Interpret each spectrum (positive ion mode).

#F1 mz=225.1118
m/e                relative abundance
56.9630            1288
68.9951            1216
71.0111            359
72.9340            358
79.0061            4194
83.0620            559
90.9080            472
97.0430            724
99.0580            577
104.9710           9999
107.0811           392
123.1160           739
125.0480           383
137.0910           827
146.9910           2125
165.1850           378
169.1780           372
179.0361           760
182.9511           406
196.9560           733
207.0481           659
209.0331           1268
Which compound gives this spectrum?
The ion is C12H17O4+. A better scan would help confirm this. Retention 41.7 min.

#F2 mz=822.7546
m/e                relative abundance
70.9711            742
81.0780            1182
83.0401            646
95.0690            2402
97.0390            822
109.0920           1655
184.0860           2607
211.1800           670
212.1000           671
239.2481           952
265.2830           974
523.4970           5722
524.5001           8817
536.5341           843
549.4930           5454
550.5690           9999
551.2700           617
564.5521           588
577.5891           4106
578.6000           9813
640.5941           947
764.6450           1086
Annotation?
Best ion formula, uncertain: C51H100NO6+. Retention 41.8 min.

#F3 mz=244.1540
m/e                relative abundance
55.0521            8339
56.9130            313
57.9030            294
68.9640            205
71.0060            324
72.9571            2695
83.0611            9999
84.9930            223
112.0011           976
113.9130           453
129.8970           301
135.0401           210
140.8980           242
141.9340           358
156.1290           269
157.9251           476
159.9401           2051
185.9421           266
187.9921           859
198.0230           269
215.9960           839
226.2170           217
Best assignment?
Best ion formula, uncertain: C12H22NO4+. Much of the strong signal is not assigned to this ion. Retention 41.7 min.

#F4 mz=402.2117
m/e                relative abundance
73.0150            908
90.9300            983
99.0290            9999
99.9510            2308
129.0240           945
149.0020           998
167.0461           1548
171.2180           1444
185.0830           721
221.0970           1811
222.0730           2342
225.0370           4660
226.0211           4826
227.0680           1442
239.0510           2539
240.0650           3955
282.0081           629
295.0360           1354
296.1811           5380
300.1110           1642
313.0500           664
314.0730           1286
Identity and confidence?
Likely siloxane background ion. A better scan would help confirm this. Estimated probability 0.93. Retention 41.7 min.

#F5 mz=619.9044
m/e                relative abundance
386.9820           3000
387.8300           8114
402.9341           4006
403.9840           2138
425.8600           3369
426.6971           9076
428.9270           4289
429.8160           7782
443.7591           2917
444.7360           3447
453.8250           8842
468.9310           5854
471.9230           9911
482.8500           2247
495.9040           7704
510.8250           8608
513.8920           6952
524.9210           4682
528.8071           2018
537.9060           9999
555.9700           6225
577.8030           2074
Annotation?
Likely inorganic or metal-containing ion. Estimated probability 0.65. Retention 41.7 min.

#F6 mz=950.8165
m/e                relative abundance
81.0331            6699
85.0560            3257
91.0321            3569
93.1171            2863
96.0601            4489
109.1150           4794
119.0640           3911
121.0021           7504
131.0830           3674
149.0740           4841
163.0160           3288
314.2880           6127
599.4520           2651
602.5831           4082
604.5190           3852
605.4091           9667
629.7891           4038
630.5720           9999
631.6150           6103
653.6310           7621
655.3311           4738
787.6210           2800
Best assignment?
Fragments: 631.6150 C46H79+, 602.5831 C40H76NO2+, 81.0331 C5H5O+. The ion is C61H108NO6+. Much of the strong signal is not assigned to this ion. Retention 41.8 min.

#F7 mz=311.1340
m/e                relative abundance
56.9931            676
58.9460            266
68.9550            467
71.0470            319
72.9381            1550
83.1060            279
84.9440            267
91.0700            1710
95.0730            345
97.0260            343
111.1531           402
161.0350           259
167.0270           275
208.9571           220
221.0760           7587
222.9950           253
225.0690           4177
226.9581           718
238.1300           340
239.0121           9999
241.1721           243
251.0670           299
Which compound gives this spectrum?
Likely siloxane background ion. A better scan would help confirm this. Estimated probability 0.93. Retention 41.7 min.

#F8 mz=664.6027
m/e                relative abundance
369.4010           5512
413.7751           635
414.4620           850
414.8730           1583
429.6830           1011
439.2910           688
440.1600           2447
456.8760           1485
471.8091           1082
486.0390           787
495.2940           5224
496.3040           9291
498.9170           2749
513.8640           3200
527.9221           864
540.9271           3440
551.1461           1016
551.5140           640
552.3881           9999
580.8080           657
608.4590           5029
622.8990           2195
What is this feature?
Best ion formula, uncertain: C45H78NO2+. A better scan would help confirm this. Much of the strong signal is not assigned to this ion. Retention 41.8 min.

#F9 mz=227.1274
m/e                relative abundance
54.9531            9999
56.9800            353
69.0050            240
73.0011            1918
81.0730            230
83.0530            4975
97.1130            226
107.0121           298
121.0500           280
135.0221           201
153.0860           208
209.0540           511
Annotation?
The ion is C12H19O4+. A better scan would help confirm this. Much of the strong signal is not assigned to this ion. Retention 41.7 min.

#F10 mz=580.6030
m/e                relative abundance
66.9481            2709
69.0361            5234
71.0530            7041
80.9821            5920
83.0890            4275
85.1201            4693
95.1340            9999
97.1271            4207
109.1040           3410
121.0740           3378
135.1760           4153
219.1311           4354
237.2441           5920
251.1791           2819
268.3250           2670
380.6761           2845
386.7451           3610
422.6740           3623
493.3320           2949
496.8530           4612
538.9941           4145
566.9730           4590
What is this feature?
Best ion formula, uncertain: C38H78NO2+. Much of the strong signal is not assigned to this ion. Retention 41.7 min.

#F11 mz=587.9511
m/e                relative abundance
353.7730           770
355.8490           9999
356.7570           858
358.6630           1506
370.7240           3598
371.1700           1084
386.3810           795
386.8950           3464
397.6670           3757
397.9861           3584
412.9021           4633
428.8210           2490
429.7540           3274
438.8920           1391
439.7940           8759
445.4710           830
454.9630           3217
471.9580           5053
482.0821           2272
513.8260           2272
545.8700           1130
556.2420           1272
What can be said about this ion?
Likely inorganic or metal-containing ion. Estimated probability 0.65. Retention 41.8 min.

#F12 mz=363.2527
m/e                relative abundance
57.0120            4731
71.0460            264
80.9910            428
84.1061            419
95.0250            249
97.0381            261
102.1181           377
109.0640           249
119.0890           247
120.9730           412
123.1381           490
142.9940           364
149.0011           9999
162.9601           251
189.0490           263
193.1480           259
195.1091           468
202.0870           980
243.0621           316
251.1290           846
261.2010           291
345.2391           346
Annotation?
Best ion formula, uncertain: C22H35O4+. A better scan would help confirm this. Much of the strong signal is not assigned to this ion. Retention 41.7 min.

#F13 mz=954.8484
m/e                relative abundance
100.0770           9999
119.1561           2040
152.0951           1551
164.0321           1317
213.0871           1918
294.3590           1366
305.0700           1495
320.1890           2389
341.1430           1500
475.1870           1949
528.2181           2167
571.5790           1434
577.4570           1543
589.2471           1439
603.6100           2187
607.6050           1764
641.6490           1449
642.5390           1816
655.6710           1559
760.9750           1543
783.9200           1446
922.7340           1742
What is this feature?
Assigned ions: 655.6710 C46H87O+, 571.5790 C40H75O+. Best ion formula, uncertain: C61H112NO6+. Retention 41.7 min.

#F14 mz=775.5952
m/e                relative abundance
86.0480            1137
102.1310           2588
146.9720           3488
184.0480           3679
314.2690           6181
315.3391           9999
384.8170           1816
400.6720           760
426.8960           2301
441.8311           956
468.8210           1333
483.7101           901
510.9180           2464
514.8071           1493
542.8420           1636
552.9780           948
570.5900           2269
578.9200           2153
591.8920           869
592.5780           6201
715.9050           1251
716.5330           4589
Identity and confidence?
Best ion formula, uncertain: C42H84N2O8P+. A better scan would help confirm this. Retention 41.7 min.

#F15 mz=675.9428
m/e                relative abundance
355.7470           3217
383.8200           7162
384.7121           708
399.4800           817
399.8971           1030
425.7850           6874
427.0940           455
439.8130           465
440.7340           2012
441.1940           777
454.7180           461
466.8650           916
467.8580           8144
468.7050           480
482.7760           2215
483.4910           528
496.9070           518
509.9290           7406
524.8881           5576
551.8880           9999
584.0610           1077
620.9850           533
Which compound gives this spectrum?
Likely inorganic or metal-containing ion. Estimated probability 0.65. Retention 41.7 min.

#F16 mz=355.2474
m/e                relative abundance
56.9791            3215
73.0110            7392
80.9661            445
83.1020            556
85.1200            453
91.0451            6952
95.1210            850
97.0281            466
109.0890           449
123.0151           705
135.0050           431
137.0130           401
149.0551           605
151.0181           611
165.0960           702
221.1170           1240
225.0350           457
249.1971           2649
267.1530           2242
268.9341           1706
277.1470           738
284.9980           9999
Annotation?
Likely siloxane background ion. A better scan would help confirm this. Estimated probability 0.93. Retention 41.7 min.

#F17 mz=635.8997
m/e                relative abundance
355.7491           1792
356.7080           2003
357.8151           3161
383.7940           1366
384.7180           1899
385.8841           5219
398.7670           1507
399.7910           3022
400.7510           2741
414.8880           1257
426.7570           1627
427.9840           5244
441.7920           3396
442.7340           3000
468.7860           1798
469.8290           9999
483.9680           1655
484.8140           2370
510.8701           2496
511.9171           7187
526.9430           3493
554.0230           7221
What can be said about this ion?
Likely inorganic or metal-containing ion. Estimated probability 0.65. Retention 41.7 min.

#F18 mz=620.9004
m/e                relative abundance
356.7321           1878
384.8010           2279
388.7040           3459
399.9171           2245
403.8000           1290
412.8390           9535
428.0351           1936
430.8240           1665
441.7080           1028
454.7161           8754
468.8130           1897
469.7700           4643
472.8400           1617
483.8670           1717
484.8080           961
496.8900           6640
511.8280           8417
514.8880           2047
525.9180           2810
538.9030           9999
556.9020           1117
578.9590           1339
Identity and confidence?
Likely inorganic or metal-containing ion. Estimated probability 0.65. Retention 41.7 min.

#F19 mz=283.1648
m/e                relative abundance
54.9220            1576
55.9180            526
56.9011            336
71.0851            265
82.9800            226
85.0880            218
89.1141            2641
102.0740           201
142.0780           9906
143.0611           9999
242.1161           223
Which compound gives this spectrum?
Best ion formula, uncertain: C14H23N2O4+. A better scan would help confirm this. Retention 41.7 min.

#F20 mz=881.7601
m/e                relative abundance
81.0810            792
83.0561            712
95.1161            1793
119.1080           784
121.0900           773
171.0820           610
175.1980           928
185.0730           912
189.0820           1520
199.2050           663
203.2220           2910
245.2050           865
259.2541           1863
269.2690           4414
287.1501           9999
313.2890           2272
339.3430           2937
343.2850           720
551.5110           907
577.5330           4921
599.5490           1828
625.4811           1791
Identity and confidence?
Main product ions: 625.4811 C40H65O5+, 577.5330 C41H69O+, 313.2890 C23H37+, 199.2050 C13H27O+. Best ion formula, uncertain: C57H101O6+. Retention 41.7 min.

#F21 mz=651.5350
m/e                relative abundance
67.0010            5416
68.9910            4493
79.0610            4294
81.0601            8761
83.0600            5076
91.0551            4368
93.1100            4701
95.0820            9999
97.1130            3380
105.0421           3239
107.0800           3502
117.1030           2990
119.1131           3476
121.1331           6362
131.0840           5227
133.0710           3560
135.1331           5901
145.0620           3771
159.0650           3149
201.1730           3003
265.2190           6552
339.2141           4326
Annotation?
Best ion formula, uncertain: C43H71O4+. Retention 41.7 min.

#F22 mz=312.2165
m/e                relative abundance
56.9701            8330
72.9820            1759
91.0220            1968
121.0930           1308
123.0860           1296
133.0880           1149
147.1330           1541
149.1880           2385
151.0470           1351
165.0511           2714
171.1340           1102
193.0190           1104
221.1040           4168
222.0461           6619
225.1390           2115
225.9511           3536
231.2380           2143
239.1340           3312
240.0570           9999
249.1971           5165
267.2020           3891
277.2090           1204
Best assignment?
Best ion formula, uncertain: C17H30NO4+. A better scan would help confirm this. Much of the strong signal is not assigned to this ion. Retention 41.7 min.

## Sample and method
Organism or sample type: Homo sapiens
Acquired on: Orbitrap Eclipse
Sample: method: MS/MS in quadrupole linear ion trap; material: plasma (NIST SRM 1950 reference material)
Project: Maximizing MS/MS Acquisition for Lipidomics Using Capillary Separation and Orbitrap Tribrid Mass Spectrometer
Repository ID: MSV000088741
